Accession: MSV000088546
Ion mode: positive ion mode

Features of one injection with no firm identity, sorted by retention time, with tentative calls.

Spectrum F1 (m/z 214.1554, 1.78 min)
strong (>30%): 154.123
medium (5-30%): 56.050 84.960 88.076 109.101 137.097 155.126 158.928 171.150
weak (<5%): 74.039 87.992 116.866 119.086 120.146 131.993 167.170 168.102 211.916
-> Likely formula C10H19N3O2 ([M+H]+, ion C10H20N3O2+). Estimated probability 0.88.
Peak formulas, by exact mass: 171.150 C9H19N2O+ loss of HNCO | 168.102 C9H14NO2+ loss of CH6N2 | 154.123 C9H16NO+ loss of CH4N2O | 137.097 C9H13O+ loss of CH7N3O | 119.086 C9H11+ loss of CH9N3O2 | 109.101 C8H13+ | 88.076 C4H10NO+ | 56.050 C3H6N+

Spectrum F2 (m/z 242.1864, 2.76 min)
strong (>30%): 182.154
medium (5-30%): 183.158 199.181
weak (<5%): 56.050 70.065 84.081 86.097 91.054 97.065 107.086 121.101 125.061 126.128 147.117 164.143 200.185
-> Mass differences fit HNCO to 199.181. Ranked ion formulas (unconfirmed): C12H24N3O2+ (score 0.35, explains 76%). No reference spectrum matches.

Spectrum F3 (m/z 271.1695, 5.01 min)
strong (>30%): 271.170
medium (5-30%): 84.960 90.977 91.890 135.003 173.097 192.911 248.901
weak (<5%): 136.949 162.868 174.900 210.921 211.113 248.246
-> Ion formula probably C18H23O2+. This spectrum alone may not be enough to confirm it.

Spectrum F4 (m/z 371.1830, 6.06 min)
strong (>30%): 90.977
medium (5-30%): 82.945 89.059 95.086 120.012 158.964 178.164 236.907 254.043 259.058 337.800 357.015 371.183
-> The ion is C20H28NaO5+. This ion alone may not settle the call. Some main peaks are unassigned, so the spectrum may be mixed.
